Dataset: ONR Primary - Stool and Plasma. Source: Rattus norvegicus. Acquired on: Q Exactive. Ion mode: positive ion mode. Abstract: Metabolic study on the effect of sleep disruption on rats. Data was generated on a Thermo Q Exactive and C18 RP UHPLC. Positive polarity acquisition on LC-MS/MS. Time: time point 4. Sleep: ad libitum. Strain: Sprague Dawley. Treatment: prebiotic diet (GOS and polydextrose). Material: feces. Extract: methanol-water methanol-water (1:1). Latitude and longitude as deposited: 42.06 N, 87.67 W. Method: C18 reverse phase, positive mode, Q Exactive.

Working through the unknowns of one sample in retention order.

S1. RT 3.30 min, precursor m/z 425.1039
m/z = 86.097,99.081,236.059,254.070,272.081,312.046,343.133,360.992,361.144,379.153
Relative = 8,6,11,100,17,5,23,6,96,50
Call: By mass alone: 99.081 C6H11O+, 86.097 C5H12N+.

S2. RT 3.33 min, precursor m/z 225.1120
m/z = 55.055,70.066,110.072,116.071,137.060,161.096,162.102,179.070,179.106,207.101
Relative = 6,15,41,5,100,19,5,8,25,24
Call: Neutral losses: H2O to 207.101, CH2O2 to 179.106, CH2O2 + H2O to 161.096. By mass alone: 116.071 C5H10NO2+, 110.072 C5H8N3+, 70.066 C4H8N+, 55.055 C4H7+. Commonly read as 110.072 (histidine immonium), though other structures fit.

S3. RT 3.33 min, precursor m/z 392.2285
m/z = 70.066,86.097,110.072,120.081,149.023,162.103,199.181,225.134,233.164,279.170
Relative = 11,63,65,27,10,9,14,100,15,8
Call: By mass alone: 162.103 C9H12N3+, 120.081 C8H10N+, 110.072 C5H8N3+, 86.097 C5H12N+, 70.066 C4H8N+. Commonly read as 120.081 (phenylalanine immonium), 110.072 (histidine immonium), 86.097 (leucine or isoleucine immonium), though other structures fit. Ranked ion formulas (unconfirmed): C19H30N5O4+ 0.44.

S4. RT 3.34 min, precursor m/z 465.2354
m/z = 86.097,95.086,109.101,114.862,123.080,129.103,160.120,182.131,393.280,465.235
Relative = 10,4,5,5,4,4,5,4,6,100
ion = C5H12N+,C7H11+,C8H13+,-,C8H11O+,C6H13N2O+,-,-,-,precursor
Call: Ion C25H34N2NaO5+, likely [M+Na]+ of C25H34N2O5; structure open. Another ion of the same compound would help confirm this. Estimated probability 0.75.

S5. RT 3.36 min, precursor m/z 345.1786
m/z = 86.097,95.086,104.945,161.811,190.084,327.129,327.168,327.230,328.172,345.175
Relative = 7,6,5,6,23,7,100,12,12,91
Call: Neutral losses: H2O to 327.168. By mass alone: 95.086 C7H11+, 86.097 C5H12N+. Ranked ion formulas (unconfirmed): C17H26N2NaO4+ 0.17.

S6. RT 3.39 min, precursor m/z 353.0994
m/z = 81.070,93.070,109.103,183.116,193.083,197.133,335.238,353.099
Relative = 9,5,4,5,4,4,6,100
ion = C6H9+,C7H9+,-,C14H15+,-,C15H17+,-,precursor
Call: Ion formula probably C18H18NaO6+. Estimated probability 0.71.
Ranked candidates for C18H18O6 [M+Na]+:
  Veratril, COc1ccc(C(=O)C(=O)c2ccc(OC)c(OC)c2)cc1OC, p=0.09
  3',6'-dihydroxy-2',4,4'-trimethoxy-chalcone, COc1ccc(C=CC(=O)c2c(O)cc(OC)c(O)c2OC)cc1, p=0.04
  something else, p=0.87

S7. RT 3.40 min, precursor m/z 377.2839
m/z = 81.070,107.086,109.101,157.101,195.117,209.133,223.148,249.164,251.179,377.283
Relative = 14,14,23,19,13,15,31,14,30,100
ion = C6H9+,C8H11+,C8H13+,C12H13+,C15H15+,C16H17+,C17H19+,C19H21+,C19H23+,precursor
Call: Ion C27H37O+, likely [M+H-2H2O]+ of C27H40O3; structure open. Estimated probability 0.72.
Ranked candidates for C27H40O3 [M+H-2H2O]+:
  Calcipotriol, C=C1C(=CC=C2CCCC3(C)C2CCC3C(C)C=CC(O)C2CC2)CC(O)CC1O, p=0.37
  CC(C=CC(O)C1CC1)C1CCC2C3=CC=C4CC(O)CC(O)C4(C)C3CCC21C, p=0.16
  something else, p=0.47

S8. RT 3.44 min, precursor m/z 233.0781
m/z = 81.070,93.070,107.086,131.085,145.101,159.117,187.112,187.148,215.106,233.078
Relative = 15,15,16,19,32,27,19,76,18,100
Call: Ion C11H14NaO4+, likely [M+Na]+ of C11H14O4; structure open.

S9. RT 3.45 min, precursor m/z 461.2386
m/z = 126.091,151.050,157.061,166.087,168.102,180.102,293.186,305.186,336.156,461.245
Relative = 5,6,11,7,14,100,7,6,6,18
ion = C7H12NO+,C7H7N2O2+,C6H9N2O3+,C9H12NO2+,C9H14NO2+,C10H14NO2+,C16H25N2O3+,C17H25N2O3+,C16H22N3O5+,precursor
Call: Ion formula probably C23H33N4O6+. Another ion of the same compound would help confirm this. Estimated probability 0.53.

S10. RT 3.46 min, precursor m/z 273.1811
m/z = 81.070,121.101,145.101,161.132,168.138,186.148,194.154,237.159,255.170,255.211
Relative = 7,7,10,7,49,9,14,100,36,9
ion = C6H9+,C9H13+,C11H13+,C12H17+,C10H18NO+,-,C12H20NO+,C13H21N2O2+,C13H23N2O3+,-
Call: Ion C13H25N2O4+, likely [M+H]+ of C13H24N2O4; structure open. Estimated probability 0.85.

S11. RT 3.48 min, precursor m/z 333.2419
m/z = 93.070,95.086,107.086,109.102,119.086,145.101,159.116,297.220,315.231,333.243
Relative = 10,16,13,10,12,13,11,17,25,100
ion = C7H9+,C7H11+,C8H11+,C8H13+,C9H11+,C11H13+,-,-,C21H31O2+,precursor
Call: Ion C21H33O3+, likely [M+H]+ of C21H32O3; structure open. Estimated probability 0.72.
Ranked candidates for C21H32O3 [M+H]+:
  Alfaxalone, CC(=O)C1CCC2C3CCC4CC(O)CCC4(C)C3C(=O)CC12C, p=0.26
  CC12CCC(O)CC1CCC1C2=CCC2(C)C(C(=O)CO)CCC12, p=0.15
  CC(=O)C12OC1CC1C3CCC4CC(O)CCC4(C)C3CCC12C, p=0.04
  CC12CC3OC3CC1CCC1C2CCC2(C)C(C(=O)CO)CCC12, p=0.03
  something else, p=0.52

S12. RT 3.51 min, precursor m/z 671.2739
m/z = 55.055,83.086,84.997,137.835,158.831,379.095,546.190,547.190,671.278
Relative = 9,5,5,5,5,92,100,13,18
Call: By mass alone: 83.086 C6H11+, 55.055 C4H7+.

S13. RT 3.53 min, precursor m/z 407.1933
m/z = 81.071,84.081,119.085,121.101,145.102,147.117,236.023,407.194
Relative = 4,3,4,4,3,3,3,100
ion = C6H9+,C5H10N+,C9H11+,C9H13+,C11H13+,C11H15+,-,precursor
Call: Ion C22H28N2NaO4+, likely [M+Na]+ of C22H28N2O4; structure open. Another ion of the same compound would help confirm this. Estimated probability 0.90.

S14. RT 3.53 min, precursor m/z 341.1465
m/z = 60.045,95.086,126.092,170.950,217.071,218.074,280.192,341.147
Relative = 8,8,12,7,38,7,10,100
ion = C2H6NO+,C7H11+,C7H12NO+,-,C10H12NNaO3+•,-,-,precursor
Call: Ion formula probably C17H22N2NaO4+. A better scan would help confirm this. Estimated probability 0.70.

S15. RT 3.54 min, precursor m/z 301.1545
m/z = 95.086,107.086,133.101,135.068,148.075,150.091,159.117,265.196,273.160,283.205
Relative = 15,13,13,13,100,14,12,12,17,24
ion = C7H11+,C8H11+,C10H13+,C8H9NO+•,C9H10NO+,C9H12NO+,C12H15+,-,C16H21N2O2+,-
Call: Ion formula probably C17H21N2O3+. Estimated probability 0.59.
